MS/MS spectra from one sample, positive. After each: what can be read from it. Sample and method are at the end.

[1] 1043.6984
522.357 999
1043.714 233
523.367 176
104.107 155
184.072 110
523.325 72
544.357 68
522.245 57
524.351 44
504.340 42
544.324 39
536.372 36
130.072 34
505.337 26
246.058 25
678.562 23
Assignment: The ion is C52H105N2O14P2+. Much of the strong signal is not assigned to this ion. Retention time: 6.8 min.

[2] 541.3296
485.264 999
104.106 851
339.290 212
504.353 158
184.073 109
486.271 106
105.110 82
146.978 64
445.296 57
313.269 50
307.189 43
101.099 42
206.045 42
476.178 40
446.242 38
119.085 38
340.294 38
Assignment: Neutral losses: C4H8 to 485.264. Fragments with one fitting formula: 104.106 C5H14NO+. Possible markers: 104.106 (choline). Ranked ion formulas (unconfirmed): C28H49N2O6S+ 0.14. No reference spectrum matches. Retention time: 6.9 min.

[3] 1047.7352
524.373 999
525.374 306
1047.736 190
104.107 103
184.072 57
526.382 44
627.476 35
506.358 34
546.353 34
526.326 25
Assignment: The ion is C52H109N2O14P2+. Much of the strong signal is not assigned to this ion. Retention time: 7.4 min.

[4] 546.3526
487.278 999 C23H45NaO7P+ loss of C3H9N
104.106 792 C5H14NO+
341.304 468 C21H41O3+
146.983 399 C4H4O4P+
184.074 215
488.281 185
105.111 81
342.304 79
86.094 76
477.231 75
185.068 60
147.985 58
207.999 58
506.359 58
195.003 53
240.101 52
462.272 49
489.280 44
164.989 42
421.200 41
104.052 37
162.939 37
Assignment: Tentatively the lipid LPC 18:0 (C26H54NO7P, [M+Na]+). Retention time: 7.4 min.

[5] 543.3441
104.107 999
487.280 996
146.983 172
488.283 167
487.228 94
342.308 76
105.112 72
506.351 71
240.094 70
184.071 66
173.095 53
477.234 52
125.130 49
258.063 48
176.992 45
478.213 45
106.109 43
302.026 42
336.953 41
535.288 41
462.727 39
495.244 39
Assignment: Neutral losses: C4H8 to 487.280. Fragments with one fitting formula: 104.107 C5H14NO+. Possible markers: 104.107 (choline). No confident formula. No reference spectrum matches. Retention time: 7.4 min.

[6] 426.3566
85.029 999 C4H5O2+
144.101 350 C7H14NO2+
426.352 130 C25H48NO4+ (precursor)
86.033 111
135.116 77 C10H15+
95.086 67 C7H11+
97.067 53
337.204 53
177.164 49 C13H21+
84.095 48
123.113 48
121.104 43
107.087 42
157.044 39
284.204 39
129.077 36
149.134 36
368.280 35
284.807 34
125.001 33
269.172 33
265.254 32
Assignment: The ion is C25H48NO4+. Class: Fatty Acyls. A better scan would help confirm this. Retention time: 7.8 min.

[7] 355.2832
95.086 999 C7H11+
109.101 504 C8H13+
81.068 469
147.116 363 C11H15+
91.055 302 C7H7+
93.068 237
119.087 233
107.087 191
161.130 185
79.051 179
133.101 158 C10H13+
123.117 152 C9H15+
95.049 126 C6H7O+
111.079 126
135.118 115
149.131 112 C11H17+
121.102 109 C9H13+
263.237 100 C18H31O+ loss of C3H8O3
77.036 98
137.135 88
175.148 85 C13H19+
245.222 85
Assignment: C21H39O4+; most likely C21H38O4 as [M+H]+. No structure assigned. Retention time: 7.8 min.

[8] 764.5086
184.074 999 C5H15NO4P+
621.486 339 C34H70O7P+
185.075 280
622.492 204
186.079 155
311.249 119
157.098 112
624.508 106 C37H71NO4P+
237.218 102
209.125 76
627.539 64
125.084 58
354.271 58
135.113 58
91.051 57
623.387 57 C31H60O10P+
183.116 54 C14H15+
280.255 53
149.138 50
621.412 48 C32H62O9P+
238.222 48
125.001 47
Assignment: [M+H]+ of C39H74NO11P; best candidate, uncertain: CCCCCCCOC(=O)CCCCCCC(=O)CCC(COP(=O)([O-])OCC[N+](C)(C)C)OC(=O)CCCCCCC(=O)OCCCCCCC. Class: Glycerophospholipids. Retention time: 8.6 min.
Ranked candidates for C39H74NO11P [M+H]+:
- CCCCCCCOC(=O)CCCCCCC(=O)CCC(COP(=O)([O-])OCC[N+](C)(C)C)OC(=O)CCCCCCC(=O)OCCCCCCC (67%)
- other (33%)

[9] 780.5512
184.073 999
146.982 245 C2H5NaO4P+
597.481 106
780.552 104 C42H80NNaO8P+ (precursor)
721.477 89 C39H71NaO8P+ loss of C3H9N
598.495 41
185.075 37
722.482 34
575.500 32
86.097 24
Assignment: Ion formula probably C42H80NNaO8P+. Class: Glycerophospholipids. Retention time: 8.7 min.

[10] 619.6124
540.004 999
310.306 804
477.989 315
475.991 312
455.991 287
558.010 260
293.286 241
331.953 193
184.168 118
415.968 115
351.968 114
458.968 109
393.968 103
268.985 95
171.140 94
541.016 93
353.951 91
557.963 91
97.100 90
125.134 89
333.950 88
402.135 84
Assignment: Likely inorganic or metal-containing ion. A better scan would help confirm this. Retention time: 9.0 min.

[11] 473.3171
361.190 999 C21H30O3P+
305.129 882 C17H22O3P+
249.068 426
147.116 107 C11H15+
250.074 68
173.035 63 C7H10O3P+
205.135 59
121.107 58
362.185 58
207.155 51
Assignment: C29H46O3P+; most likely C29H45O3P as [M+H]+. No structure assigned. Class: Benzene and substituted derivatives. Retention time: 9.5 min.
Ranked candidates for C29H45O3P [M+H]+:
- CC(C)(C)c1ccc(OP(C)(=O)Oc2ccc(C(C)(C)C)cc2C(C)(C)C)c(C(C)(C)C)c1 (25%)
- bis(2,4-ditert-butylphenyl) methyl phosphite, COP(Oc1ccc(C(C)(C)C)cc1C(C)(C)C)Oc1ccc(C(C)(C)C)cc1C(C)(C)C (14%)
- Cc1cc(C(C)(C)C)c(OP(O)Oc2ccc(C(C)(C)C)cc2C(C)(C)C)c(C(C)(C)C)c1 (11%)
- other (50%)

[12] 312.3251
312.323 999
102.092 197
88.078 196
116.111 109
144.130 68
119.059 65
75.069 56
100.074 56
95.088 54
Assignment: Ion formula probably C20H42NO+. The call may need more than this one scan. Retention time: 9.6 min.

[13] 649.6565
312.327 999 C20H42NO+
338.339 302 C22H44NO+
313.328 282
321.316 88 C22H41O+
205.192 52 C10H25N2O2+
111.117 44 C8H15+
156.145 44
184.174 39
303.308 39
123.114 37
312.236 34
282.277 34
128.104 33
142.126 31
100.077 29
212.200 27
226.211 26
339.343 26
191.177 25
322.313 24
314.336 24
125.131 23
Assignment: Ion formula probably C42H85N2O2+. Class: Fatty Acyls. Retention time: 9.7 min.

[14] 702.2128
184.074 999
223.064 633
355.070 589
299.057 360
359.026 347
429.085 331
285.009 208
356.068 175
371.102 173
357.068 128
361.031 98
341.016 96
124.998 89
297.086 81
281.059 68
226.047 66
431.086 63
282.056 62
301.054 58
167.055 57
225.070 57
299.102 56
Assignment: Likely siloxane background ion. Retention time: 9.7 min.

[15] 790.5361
184.072 999 C5H15NO4P+
186.074 141
164.010 135 C4H7NO4P+
185.078 89
790.542 72 C45H77NO8P+ (precursor)
651.532 59 C43H71O4+
650.514 51
251.183 37
498.341 37
123.053 36
182.017 34
378.302 34
119.088 33
748.504 33
163.023 32
Assignment: Ion formula probably C45H77NO8P+. Class: Glycerophospholipids. Retention time: 9.8 min.

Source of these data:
Organism or sample type: Mus musculus
Acquired on: maXis
Preparation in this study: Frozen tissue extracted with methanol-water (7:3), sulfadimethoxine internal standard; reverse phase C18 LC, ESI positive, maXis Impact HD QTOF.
Material: gall bladder
Extract: methanol-water (7:3)
Treatment: gavage of Glycocholic acid
Background: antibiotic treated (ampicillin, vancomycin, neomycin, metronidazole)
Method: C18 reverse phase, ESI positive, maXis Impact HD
Health: healthy
Dataset: Antibiotic Mice All Tissue
